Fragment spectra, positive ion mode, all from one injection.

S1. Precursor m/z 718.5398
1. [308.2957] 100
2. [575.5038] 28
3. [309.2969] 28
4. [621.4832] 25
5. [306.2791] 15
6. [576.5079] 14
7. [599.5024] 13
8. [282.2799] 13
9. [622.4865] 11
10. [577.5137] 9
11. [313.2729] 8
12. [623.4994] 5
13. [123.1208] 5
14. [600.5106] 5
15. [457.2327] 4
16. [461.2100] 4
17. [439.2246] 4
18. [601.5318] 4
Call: Probably PE 34:1, C39H76NO8P, as [M+H]+. Estimated probability 0.88. tR 595 s.
Peak formulas, by exact mass: 623.4994 = C34H72O7P+ loss of C5H5NO | 600.5106 = C35H71NO4P+ loss of C4H6O4 | 575.5038 = C37H67O4+ loss of C2H10NO4P | 313.2729 = C19H37O3+ | 308.2957 = C20H38NO+ | 306.2791 = C20H36NO+ | 282.2799 = C18H36NO+

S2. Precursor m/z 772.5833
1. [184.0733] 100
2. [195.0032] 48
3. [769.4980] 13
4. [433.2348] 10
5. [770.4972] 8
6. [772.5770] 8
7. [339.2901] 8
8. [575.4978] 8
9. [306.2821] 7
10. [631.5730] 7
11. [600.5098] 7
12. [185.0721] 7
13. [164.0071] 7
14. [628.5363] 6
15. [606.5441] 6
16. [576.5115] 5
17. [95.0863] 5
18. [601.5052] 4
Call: Tentative composition C43H83NO8P+. Estimated probability 0.67. tR 563 s.
Peak formulas, by exact mass: 772.5770 = precursor | 606.5441 = C38H72NO4+ loss of C5H11O4P | 600.5098 = C35H71NO4P+ loss of C8H12O4 | 576.5115 = C33H71NO4P+ loss of C10H12O4 | 433.2348 = C21H38O7P+ | 339.2901 = C21H39O3+ | 184.0733 = C5H15NO4P+ | 95.0863 = C7H11+

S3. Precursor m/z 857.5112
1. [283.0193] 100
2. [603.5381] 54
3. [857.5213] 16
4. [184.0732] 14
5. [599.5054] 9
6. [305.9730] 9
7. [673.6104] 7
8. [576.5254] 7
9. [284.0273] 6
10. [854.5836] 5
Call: C43H79NaO13P+; most likely C43H79O13P as [M+Na]+. No structure assigned. This scan alone may not settle the call. Estimated probability 0.77. tR 566 s.
Peak formulas, by exact mass: 857.5213 = precursor | 599.5054 = C39H67O4+ | 283.0193 = C6H13NaO9P+ | 184.0732 = C9H12O4+•

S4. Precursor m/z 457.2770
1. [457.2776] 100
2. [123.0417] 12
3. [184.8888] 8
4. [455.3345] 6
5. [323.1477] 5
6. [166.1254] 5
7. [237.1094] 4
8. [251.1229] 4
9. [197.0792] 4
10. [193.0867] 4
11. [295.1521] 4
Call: Tentative composition C22H42NaO8+. This scan alone may not settle the call. tR 633 s.

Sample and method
Source given for the study: food metagenome
MS platform: maXis
Method: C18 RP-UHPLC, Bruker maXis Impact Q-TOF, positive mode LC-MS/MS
Material: food and beverage
Extract: ethanol
Dataset: Global Foodomics dataset 3500
Keywords: food
